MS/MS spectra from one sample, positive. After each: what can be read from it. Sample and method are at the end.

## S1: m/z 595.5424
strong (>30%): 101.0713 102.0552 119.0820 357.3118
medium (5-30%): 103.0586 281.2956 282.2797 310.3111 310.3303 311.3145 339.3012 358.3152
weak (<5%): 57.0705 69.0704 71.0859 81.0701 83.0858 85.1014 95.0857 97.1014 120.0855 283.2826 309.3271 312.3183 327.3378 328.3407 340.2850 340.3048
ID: Tentative composition C36H71N2O4+. Estimated probability 0.90. tR 6.6 min.
Annotated peaks: m/z 357.3118 C20H41N2O3+; m/z 340.2850 C20H38NO3+; m/z 339.3012 C20H39N2O2+; m/z 327.3378 C20H43N2O+; m/z 310.3111 C20H40NO+; m/z 309.3271 C20H41N2+; m/z 282.2797 C18H36NO+; m/z 281.2956 C18H37N2+; m/z 119.0820 C4H11N2O2+; m/z 102.0552 C4H8NO2+; m/z 101.0713 C4H9N2O+
Structure candidates for C36H70N2O4 [M+H]+, most likely first: methyl 2,3-bis(hexadecanoylamino)propanoate, CCCCCCCCCCCCCCCC(=O)NCC(NC(=O)CCCCCCCCCCCCCCC)C(=O)OC 0.10; not listed 0.90

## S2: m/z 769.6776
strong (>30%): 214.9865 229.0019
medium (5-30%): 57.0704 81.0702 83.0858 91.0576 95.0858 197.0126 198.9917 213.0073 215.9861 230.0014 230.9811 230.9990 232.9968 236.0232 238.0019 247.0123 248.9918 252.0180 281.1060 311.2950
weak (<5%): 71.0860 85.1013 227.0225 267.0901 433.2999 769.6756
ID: No formula scored well. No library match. tR 6.6 min.

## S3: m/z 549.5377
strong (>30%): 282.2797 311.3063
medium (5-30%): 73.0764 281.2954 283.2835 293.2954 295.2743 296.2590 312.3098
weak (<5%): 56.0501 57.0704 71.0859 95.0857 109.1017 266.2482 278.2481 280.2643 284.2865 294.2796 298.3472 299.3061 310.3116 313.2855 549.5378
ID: Tentative composition C35H69N2O2+. Estimated probability 0.83. tR 6.9 min.
Annotated peaks: m/z 549.5378 C35H69N2O2+ (precursor); m/z 311.3063 C19H39N2O+; m/z 296.2590 C18H34NO2+; m/z 295.2743 C18H35N2O+; m/z 293.2954 C19H37N2+; m/z 282.2797 C18H36NO+; m/z 281.2954 C18H37N2+; m/z 73.0764 C3H9N2+
Structure candidates for C35H68N2O2 [M+H]+, most likely first: 1-(3-hexadecanoylimidazolidin-1-yl)hexadecan-1-one, CCCCCCCCCCCCCCCC(=O)N1CCN(C(=O)CCCCCCCCCCCCCCC)C1 0.12; not listed 0.88

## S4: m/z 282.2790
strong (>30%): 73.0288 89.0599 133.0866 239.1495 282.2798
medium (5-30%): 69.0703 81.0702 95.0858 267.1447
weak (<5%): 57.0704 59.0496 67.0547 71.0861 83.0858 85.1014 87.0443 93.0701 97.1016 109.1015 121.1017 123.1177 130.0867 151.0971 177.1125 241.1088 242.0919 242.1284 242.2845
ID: No formula scored well. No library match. tR 7.0 min.

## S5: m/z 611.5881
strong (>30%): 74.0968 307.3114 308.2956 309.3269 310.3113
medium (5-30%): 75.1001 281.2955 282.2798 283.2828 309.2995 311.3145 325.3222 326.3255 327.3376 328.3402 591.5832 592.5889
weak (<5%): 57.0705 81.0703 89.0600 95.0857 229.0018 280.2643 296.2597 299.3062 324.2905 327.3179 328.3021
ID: Neutral losses: HF to 591.5832. Candidate ion formulas, none certain: C41H75N2O+ (score 0.39, explains 66%). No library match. tR 7.0 min.

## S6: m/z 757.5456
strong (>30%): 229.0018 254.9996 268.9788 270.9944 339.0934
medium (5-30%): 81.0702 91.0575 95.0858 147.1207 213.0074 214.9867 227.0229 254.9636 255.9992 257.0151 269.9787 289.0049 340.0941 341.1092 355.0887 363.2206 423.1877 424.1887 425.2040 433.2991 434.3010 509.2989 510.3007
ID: No formula scored well. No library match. tR 7.0 min.

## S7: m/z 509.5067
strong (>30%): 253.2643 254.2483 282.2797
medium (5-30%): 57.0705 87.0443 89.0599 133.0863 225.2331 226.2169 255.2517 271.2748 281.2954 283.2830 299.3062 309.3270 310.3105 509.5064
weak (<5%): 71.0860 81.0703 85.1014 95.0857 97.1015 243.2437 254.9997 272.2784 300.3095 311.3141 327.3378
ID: Tentatively N-[2-(tetradecanoylamino)ethyl]hexadecanamide, CCCCCCCCCCCCCCCC(=O)NCCNC(=O)CCCCCCCCCCCCC or a related isomer (C32H64N2O2, [M+H]+). Estimated probability 0.52. tR 7.0 min.
Annotated peaks: m/z 509.5064 C32H65N2O2+ (precursor); m/z 310.3105 C20H40NO+; m/z 309.3270 C20H41N2+; m/z 299.3062 C18H39N2O+; m/z 282.2797 C18H36NO+; m/z 281.2954 C18H37N2+; m/z 271.2748 C16H35N2O+; m/z 254.2483 C16H32NO+; m/z 253.2643 C16H33N2+; m/z 226.2169 C14H28NO+; m/z 225.2331 C14H29N2+; m/z 87.0443 C4H7O2+; m/z 85.1014 C6H13+; m/z 71.0860 C5H11+; m/z 57.0705 C4H9+
Structure candidates for C32H64N2O2 [M+H]+, most likely first: N-[2-(tetradecanoylamino)ethyl]hexadecanamide, CCCCCCCCCCCCCCCC(=O)NCCNC(=O)CCCCCCCCCCCCC 0.46; not listed 0.54

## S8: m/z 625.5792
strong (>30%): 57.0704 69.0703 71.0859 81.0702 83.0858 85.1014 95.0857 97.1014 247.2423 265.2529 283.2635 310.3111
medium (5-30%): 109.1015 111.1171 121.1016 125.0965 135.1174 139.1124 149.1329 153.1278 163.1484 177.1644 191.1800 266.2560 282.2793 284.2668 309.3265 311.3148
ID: No formula scored well. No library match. tR 7.1 min.

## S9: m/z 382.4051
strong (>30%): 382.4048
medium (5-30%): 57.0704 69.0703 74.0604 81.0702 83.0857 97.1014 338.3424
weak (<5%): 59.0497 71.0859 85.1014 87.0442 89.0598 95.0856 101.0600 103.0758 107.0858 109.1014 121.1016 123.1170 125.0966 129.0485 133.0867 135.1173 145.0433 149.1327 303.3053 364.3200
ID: Ion C25H52NO+, likely [M+H]+ of C25H51NO; structure open. Estimated probability 0.77. tR 7.1 min.
Annotated peaks: m/z 382.4048 C25H52NO+ (precursor); m/z 338.3424 C22H44NO+ (C3H8 lost); m/z 149.1327 C11H17+; m/z 135.1173 C10H15+; m/z 125.0966 C8H13O+; m/z 123.1170 C9H15+; m/z 121.1016 C9H13+; m/z 109.1014 C8H13+; m/z 107.0858 C8H11+; m/z 97.1014 C7H13+; m/z 95.0856 C7H11+; m/z 85.1014 C6H13+; m/z 83.0857 C6H11+; m/z 81.0702 C6H9+; m/z 74.0604 C3H8NO+; m/z 71.0859 C5H11+; m/z 69.0703 C5H9+; m/z 59.0497 C3H7O+; m/z 57.0704 C4H9+

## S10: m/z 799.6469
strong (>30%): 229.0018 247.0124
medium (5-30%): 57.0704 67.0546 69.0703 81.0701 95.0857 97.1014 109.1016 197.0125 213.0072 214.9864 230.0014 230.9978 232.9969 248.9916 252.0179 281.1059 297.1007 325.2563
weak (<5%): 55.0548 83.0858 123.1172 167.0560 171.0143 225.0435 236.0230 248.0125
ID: No formula scored well. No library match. tR 7.2 min.

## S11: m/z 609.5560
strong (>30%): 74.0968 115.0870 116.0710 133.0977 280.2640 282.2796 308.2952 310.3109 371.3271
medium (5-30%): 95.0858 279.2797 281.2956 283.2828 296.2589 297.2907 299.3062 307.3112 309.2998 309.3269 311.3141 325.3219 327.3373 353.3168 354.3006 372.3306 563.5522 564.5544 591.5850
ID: Neutral losses: CH2O2 to 563.5522. Candidate ion formulas, none certain: C37H73N2O4+ (score 0.64, explains 88%). If right, neutral C37H72N2O4, [M+H]+. If C37H73N2O4+: fragment formulas: 563.5522 C36H71N2O2+, 371.3271 C21H43N2O3+, 354.3006 C21H40NO3+, 353.3168 C21H41N2O2+, 327.3373 C20H43N2O+, 325.3219 C20H41N2O+, 310.3109 C20H40NO+, 309.3269 C20H41N2+, 308.2952 C20H38NO+, 307.3112 C20H39N2+, 299.3062 C18H39N2O+, 297.2907 C18H37N2O+, 296.2589 C18H34NO2+, 282.2796 C18H36NO+, 281.2956 C18H37N2+, 280.2640 C18H34NO+, 279.2797 C18H35N2+, 133.0977 C5H13N2O2+, 116.0710 C5H10NO2+, 115.0870 C5H11N2O+, 95.0858 C7H11+, 74.0968 C4H12N+. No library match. tR 7.2 min.

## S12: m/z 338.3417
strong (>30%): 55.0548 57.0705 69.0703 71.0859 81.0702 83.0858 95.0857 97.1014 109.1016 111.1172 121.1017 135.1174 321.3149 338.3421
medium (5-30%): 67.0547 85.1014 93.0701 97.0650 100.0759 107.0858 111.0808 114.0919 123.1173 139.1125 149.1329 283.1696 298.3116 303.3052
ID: Ion C22H44NO+, likely [M+H]+ of C22H43NO; structure open. Likely class: Fatty Acyls. Estimated probability 0.93. tR 7.2 min.
Annotated peaks: m/z 338.3421 C22H44NO+ (precursor); m/z 303.3052 C22H39+ (H2O + NH3 lost); m/z 298.3116 C19H40NO+ (C3H4 lost); m/z 149.1329 C11H17+; m/z 139.1125 C9H15O+; m/z 135.1174 C10H15+; m/z 123.1173 C9H15+; m/z 121.1017 C9H13+; m/z 114.0919 C6H12NO+; m/z 111.1172 C8H15+; m/z 111.0808 C7H11O+; m/z 109.1016 C8H13+; m/z 107.0858 C8H11+; m/z 100.0759 C5H10NO+; m/z 97.1014 C7H13+; m/z 97.0650 C6H9O+; m/z 95.0857 C7H11+; m/z 93.0701 C7H9+; m/z 85.1014 C6H13+; m/z 83.0858 C6H11+; m/z 81.0702 C6H9+; m/z 71.0859 C5H11+; m/z 69.0703 C5H9+; m/z 67.0547 C5H7+; m/z 57.0705 C4H9+; m/z 55.0548 C4H7+

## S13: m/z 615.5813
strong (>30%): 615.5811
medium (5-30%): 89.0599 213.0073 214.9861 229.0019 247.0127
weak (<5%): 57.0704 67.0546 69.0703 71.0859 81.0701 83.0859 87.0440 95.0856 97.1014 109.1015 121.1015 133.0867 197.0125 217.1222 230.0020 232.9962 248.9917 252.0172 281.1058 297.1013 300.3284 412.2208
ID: Composition C38H76N2NaO2+; not identified further. This ion alone may not settle the call. tR 7.3 min.

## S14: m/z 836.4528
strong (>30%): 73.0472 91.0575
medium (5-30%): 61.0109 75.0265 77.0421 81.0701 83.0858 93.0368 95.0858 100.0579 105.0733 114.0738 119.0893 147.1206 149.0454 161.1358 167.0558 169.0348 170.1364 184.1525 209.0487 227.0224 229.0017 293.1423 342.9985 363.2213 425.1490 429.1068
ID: No formula scored well. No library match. tR 7.3 min.

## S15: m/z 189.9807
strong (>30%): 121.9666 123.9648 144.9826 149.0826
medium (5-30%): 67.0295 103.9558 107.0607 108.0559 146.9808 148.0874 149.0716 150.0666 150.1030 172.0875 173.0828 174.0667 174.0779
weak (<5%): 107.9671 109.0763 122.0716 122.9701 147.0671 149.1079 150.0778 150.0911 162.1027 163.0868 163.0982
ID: No formula scored well. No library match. tR 7.3 min.

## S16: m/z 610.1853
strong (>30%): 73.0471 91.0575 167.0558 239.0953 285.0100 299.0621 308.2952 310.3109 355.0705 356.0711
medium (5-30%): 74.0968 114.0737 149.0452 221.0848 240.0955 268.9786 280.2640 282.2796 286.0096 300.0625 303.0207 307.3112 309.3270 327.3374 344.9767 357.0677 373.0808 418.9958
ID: Likely siloxane background ion. Estimated probability 0.95. tR 7.4 min.

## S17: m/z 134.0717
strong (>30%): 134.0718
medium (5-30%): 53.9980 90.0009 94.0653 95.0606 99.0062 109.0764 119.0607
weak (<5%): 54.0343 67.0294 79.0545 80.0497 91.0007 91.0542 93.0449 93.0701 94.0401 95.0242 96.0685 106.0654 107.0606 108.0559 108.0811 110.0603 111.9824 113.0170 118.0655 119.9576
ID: Tentative composition C7H8N3+. tR 7.4 min.

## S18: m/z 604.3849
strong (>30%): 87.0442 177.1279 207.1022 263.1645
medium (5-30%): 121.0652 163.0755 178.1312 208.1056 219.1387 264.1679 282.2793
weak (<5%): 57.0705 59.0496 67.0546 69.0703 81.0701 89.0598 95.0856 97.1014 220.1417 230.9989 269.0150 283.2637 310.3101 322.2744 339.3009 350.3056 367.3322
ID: [M+NH4]+ of C34H50O8, probably Cc1cc(CCC(=O)OCCOCCOCCOC(=O)CCc2cc(C)c(O)c(C(C)(C)C)c2)cc(C(C)(C)C)c1O. Likely class: Benzene and substituted derivatives. Estimated probability 0.85. tR 7.4 min.
Annotated peaks: m/z 322.2744 C20H36NO2+; m/z 283.2637 C18H35O2+; m/z 282.2793 C18H36NO+; m/z 263.1645 C16H23O3+; m/z 219.1387 C14H19O2+; m/z 207.1022 C12H15O3+; m/z 177.1279 C12H17O+; m/z 163.0755 C10H11O2+; m/z 121.0652 C8H9O+; m/z 95.0856 C7H11+; m/z 87.0442 C4H7O2+
Structure candidates for C34H50O8 [M+NH4]+, most likely first: Cc1cc(CCC(=O)OCCOCCOCCOC(=O)CCc2cc(C)c(O)c(C(C)(C)C)c2)cc(C(C)(C)C)c1O 0.85; not listed 0.15

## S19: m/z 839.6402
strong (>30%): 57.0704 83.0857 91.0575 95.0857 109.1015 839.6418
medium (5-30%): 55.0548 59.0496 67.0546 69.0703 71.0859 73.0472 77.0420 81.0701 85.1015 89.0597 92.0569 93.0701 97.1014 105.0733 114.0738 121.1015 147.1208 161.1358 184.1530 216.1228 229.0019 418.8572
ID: No formula scored well. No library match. tR 7.5 min.

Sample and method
Mass spectrometer: Q-Exactive
Run type: blank
Dataset: ApoEKO IHC mousegut
